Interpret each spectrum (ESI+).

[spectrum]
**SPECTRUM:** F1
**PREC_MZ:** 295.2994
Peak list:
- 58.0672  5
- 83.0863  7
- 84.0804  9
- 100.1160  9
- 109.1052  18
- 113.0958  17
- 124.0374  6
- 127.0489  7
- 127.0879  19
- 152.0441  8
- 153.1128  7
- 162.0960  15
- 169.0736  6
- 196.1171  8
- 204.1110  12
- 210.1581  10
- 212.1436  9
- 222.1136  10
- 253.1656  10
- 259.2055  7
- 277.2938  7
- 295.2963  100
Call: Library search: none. Formula: undetermined. Small ions: 84.0804 C5H10N+, 83.0863 C6H11+. Retention 2.7 min.

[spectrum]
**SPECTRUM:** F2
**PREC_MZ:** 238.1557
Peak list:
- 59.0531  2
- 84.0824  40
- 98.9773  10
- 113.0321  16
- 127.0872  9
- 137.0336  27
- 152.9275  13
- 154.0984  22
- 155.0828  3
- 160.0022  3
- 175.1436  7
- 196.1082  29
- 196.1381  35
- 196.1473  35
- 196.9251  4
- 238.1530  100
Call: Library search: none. Formula: undetermined. Neutral losses: C3H6 to 196.1082. Small ions: 127.0872 C6H11N2O+. Retention 2.7 min.

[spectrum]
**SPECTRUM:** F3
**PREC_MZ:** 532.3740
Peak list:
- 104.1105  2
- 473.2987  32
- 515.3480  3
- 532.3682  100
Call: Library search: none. Ranked ion formulas (unconfirmed): C26H56NNaO6P+ (score 0.31, explains 78%). Neutral losses: NH3 to 515.3480. Retention 2.8 min.

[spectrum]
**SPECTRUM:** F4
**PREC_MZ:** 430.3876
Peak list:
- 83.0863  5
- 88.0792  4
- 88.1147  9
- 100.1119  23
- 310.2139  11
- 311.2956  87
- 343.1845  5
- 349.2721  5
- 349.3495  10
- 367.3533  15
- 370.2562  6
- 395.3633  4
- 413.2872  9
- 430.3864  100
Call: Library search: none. Ranked ion formulas (unconfirmed): C25H52NO4+ (score 0.38, explains 35%). Small ions: 100.1119 C6H14N+, 83.0863 C6H11+. Retention 2.7 min.

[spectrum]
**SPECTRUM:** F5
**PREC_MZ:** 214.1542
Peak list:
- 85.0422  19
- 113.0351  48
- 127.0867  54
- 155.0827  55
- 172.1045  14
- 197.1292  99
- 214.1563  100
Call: Ion formula probably C10H20N3O2+. (p = 0.74). Retention 2.6 min.
Peak formulas, by exact mass: 214.1563: precursor; 197.1292: C10H17N2O2+ (NH3 lost); 127.0867: C6H11N2O+ (C4H9NO lost); 113.0351: C4H5N2O2+

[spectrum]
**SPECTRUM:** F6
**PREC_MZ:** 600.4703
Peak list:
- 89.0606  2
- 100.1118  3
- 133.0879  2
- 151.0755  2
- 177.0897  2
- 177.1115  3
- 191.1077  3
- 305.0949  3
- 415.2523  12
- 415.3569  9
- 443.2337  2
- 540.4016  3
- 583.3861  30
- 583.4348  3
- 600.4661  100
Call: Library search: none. Formula: undetermined. Small ions: 100.1118 C6H14N+, 89.0606 C4H9O2+. Retention 2.8 min.

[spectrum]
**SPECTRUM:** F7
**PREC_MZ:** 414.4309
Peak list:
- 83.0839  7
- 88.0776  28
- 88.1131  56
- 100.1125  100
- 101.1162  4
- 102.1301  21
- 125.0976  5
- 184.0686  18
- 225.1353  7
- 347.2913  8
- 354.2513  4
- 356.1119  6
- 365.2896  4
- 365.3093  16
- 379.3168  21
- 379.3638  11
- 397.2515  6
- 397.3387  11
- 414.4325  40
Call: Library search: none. Ranked ion formulas (unconfirmed): C26H56NO2+ (score 0.09, explains 24%). Small ions: 100.1125 C6H14N+, 88.1131 C5H14N+. Retention 2.7 min.

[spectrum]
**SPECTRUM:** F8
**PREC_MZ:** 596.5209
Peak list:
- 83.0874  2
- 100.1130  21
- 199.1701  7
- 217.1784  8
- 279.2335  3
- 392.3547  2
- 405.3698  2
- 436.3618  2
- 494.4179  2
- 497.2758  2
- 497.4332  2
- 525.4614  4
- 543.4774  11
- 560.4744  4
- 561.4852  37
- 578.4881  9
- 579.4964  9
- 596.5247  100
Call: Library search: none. Ranked ion formulas (unconfirmed): C36H70NO5+ (score 0.49, explains 64%). Neutral losses: NH3 to 579.4964, H2O + NH3 to 561.4852. Small ions: 100.1130 C6H14N+. Retention 2.6 min.

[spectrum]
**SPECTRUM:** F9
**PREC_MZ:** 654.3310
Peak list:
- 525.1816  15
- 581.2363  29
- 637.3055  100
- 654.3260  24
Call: [M+NH4]+ of C33H50O8P2; best candidate, uncertain: CC(C)(C)c1ccc(OP2(=O)OCC3(CO2)COP(=O)(Oc2ccc(C(C)(C)C)cc2C(C)(C)C)OC3)c(C(C)(C)C)c1. (p = 0.63). Retention 2.7 min.
Structure candidates for C33H50O8P2 [M+NH4]+, most likely first: CC(C)(C)c1ccc(OP2(=O)OCC3(CO2)COP(=O)(Oc2ccc(C(C)(C)C)cc2C(C)(C)C)OC3)c(C(C)(C)C)c1, p=0.63; none of these, p=0.37
Peak formulas, by exact mass: 654.3260: precursor; 637.3055: C33H51O8P2+ (NH3 lost); 525.1816: C25H35O8P2+

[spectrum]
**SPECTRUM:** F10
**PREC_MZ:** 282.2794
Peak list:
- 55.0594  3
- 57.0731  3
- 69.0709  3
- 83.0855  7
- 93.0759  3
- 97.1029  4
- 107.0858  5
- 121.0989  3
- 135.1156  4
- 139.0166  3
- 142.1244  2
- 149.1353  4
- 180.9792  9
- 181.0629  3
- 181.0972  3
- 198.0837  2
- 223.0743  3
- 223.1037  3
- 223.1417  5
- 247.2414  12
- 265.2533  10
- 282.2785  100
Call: Likely formula C18H35NO ([M+H]+, ion C18H36NO+). Retention 2.7 min.

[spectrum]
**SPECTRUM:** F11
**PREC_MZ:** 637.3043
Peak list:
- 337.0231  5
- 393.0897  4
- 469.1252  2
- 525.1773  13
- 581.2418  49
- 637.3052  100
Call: Ion formula probably C33H51O8P2+. This ion alone may not settle the call. (p = 0.72). Retention 2.6 min.
Peak formulas, by exact mass: 637.3052: precursor; 581.2418: C29H43O8P2+ (C4H8 lost); 337.0231: C11H15O8P2+

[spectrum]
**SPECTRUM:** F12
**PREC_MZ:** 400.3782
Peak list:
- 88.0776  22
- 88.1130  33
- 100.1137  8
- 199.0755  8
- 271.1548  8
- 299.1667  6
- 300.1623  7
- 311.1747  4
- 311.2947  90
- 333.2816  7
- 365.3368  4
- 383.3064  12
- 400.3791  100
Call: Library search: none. Ranked ion formulas (unconfirmed): C24H50NO3+ (score 0.41, explains 40%). Small ions: 88.1130 C5H14N+. Retention 2.8 min.

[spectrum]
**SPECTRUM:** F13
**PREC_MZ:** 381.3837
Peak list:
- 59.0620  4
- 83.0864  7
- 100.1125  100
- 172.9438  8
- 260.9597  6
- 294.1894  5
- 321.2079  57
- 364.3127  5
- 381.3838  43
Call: Tentatively the lipid FA 18:1 amide of 1,6-hexanediamine (C24H48N2O, [M+H]+). (p = 0.54). Retention 2.7 min.
Peak formulas, by exact mass: 381.3838: precursor; 100.1125: C6H14N+; 83.0864: C6H11+

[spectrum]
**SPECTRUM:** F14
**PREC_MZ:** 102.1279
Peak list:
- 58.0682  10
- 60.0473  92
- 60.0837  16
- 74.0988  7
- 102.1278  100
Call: Ion formula probably C6H16N+. Possibly formed in the source. Retention 2.7 min.

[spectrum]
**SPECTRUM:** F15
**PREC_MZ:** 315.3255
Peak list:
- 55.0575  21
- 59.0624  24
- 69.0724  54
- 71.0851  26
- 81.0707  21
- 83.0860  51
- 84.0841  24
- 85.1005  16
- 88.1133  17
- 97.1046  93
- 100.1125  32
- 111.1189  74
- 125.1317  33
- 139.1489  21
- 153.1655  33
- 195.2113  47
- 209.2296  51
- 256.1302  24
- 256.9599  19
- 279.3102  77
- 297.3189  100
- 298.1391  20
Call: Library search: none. Formula: undetermined. Small ions: 100.1125 C6H14N+, 85.1005 C6H13+, 83.0860 C6H11+, 81.0707 C6H9+, 71.0851 C5H11+. Retention 2.6 min.

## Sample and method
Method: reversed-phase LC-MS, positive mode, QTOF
Run type: pooled QC
Data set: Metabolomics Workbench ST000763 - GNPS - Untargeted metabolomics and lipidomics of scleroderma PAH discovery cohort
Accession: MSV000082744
